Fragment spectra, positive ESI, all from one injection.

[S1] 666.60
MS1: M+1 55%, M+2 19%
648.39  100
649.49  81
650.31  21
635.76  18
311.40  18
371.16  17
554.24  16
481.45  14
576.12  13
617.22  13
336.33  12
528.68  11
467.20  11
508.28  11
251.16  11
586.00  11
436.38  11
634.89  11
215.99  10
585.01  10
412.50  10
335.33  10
Ion formula probably C41H80NO5+. This spectrum alone may not be enough to confirm it. tR 5783 s. Energy setting: 35.

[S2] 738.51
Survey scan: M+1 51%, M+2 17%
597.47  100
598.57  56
Ion formula probably C41H73NO8P+. This spectrum alone may not be enough to confirm it. tR 5742 s. Energy setting: 35.

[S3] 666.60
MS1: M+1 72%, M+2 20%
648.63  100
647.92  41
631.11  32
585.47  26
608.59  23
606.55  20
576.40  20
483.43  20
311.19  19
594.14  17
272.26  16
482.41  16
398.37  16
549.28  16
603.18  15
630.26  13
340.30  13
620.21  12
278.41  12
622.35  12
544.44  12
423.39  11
Ion formula probably C41H80NO5+. This spectrum alone may not be enough to confirm it. tR 5779 s. Energy setting: 35.

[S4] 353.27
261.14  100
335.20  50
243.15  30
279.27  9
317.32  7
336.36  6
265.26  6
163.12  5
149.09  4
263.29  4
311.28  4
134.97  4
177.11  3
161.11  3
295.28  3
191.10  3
Ion formula probably C21H37O4+. This spectrum alone may not be enough to confirm it. tR 5682 s. Energy setting: 35.

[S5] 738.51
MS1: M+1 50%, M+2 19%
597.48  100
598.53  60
Ion formula probably C39H74NNaO8P+. This spectrum alone may not be enough to confirm it. Confidence 0.74. tR 5734 s. Energy setting: 35.

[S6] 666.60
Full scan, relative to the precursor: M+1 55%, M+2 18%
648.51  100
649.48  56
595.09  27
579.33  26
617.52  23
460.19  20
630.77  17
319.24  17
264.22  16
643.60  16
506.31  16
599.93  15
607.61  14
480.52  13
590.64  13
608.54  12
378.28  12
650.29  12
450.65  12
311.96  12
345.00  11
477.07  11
Ion formula probably C41H80NO5+. This spectrum alone may not be enough to confirm it. tR 5814 s. Energy setting: 35.

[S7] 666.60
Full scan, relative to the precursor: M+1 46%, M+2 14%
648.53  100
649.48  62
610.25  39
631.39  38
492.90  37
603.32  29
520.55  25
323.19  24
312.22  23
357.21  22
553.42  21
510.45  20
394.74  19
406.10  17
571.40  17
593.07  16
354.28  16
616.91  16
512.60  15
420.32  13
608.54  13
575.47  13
Ion formula probably C41H80NO5+. This spectrum alone may not be enough to confirm it. tR 5670 s. Energy setting: 35.

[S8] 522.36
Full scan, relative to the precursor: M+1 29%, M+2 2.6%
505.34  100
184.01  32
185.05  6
Ion formula probably C26H53NO7P+. This spectrum alone may not be enough to confirm it. tR 5717 s. Energy setting: 35.

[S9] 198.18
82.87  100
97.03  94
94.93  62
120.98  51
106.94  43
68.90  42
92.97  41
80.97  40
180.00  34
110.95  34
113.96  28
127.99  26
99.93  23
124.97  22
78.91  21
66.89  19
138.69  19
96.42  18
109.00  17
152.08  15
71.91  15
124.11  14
Ion formula probably C12H24NO+. This spectrum alone may not be enough to confirm it. tR 5715 s. Energy setting: 35.

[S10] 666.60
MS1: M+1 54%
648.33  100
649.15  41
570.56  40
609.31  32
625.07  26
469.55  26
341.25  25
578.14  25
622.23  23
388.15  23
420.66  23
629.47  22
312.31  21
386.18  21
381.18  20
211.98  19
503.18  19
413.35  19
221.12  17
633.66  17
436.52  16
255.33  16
Ion formula probably C41H80NO5+. This spectrum alone may not be enough to confirm it. tR 5643 s. Energy setting: 35.

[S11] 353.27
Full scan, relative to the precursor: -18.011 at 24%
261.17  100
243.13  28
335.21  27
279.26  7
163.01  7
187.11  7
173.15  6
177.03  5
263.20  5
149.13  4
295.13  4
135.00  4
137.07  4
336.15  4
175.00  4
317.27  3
Ion formula probably C21H37O4+. This spectrum alone may not be enough to confirm it. tR 5763 s. Energy setting: 35.

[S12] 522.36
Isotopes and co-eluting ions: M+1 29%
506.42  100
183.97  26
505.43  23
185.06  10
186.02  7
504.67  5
Ion formula probably C26H53NO7P+. This spectrum alone may not be enough to confirm it. tR 5635 s. Energy setting: 35.

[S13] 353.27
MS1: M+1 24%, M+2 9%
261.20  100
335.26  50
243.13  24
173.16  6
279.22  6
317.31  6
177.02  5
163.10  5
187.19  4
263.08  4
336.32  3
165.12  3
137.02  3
Ion formula probably C21H37O4+. This spectrum alone may not be enough to confirm it. tR 5687 s. Energy setting: 35.

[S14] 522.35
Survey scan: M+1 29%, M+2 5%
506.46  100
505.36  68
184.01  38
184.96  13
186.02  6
Ion formula probably C26H53NO7P+. This spectrum alone may not be enough to confirm it. tR 5614 s. Energy setting: 35.

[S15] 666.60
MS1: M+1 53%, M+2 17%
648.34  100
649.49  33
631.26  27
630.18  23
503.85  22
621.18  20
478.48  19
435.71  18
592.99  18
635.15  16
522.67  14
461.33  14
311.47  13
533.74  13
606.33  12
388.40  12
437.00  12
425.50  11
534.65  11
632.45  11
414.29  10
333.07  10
Ion formula probably C41H80NO5+. This spectrum alone may not be enough to confirm it. tR 5786 s. Energy setting: 35.

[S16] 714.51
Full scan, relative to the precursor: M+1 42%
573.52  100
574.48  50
Ion formula probably C39H73NO8P+. This spectrum alone may not be enough to confirm it. Confidence 0.83. tR 5802 s. Energy setting: 35.

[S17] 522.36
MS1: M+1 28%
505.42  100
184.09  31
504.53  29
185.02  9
Ion formula probably C26H53NO7P+. This spectrum alone may not be enough to confirm it. tR 5713 s. Energy setting: 35.

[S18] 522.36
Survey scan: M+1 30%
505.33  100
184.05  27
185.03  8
Ion formula probably C26H53NO7P+. This spectrum alone may not be enough to confirm it. Confidence 0.78. tR 5747 s. Energy setting: 35.

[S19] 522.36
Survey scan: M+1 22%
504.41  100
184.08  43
Ion formula probably C26H53NO7P+. This spectrum alone may not be enough to confirm it. tR 5810 s. Energy setting: 35.

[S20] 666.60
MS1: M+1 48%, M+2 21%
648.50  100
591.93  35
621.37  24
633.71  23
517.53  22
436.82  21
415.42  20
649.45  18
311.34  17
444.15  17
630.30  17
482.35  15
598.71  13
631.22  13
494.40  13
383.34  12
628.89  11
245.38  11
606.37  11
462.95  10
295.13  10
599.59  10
Ion formula probably C41H80NO5+. This spectrum alone may not be enough to confirm it. tR 5721 s. Energy setting: 35.

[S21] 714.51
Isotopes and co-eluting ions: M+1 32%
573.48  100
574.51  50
Ion formula probably C39H73NO8P+. This spectrum alone may not be enough to confirm it. Confidence 0.79. tR 5739 s. Energy setting: 35.

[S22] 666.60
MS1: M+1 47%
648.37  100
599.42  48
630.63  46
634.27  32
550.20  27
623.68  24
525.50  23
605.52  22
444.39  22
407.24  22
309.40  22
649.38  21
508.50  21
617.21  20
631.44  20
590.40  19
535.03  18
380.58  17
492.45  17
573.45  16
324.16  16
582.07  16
Ion formula probably C41H80NO5+. This spectrum alone may not be enough to confirm it. tR 5757 s. Energy setting: 35.

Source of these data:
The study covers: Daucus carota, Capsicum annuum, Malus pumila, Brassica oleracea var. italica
Instrument: LTQ-FT (Thermo Fisher Scientific)
Run details: tissue: peeled fruit; organism: Citrus sinensis; isolate: KDRI2022_SE62_KP011
Study: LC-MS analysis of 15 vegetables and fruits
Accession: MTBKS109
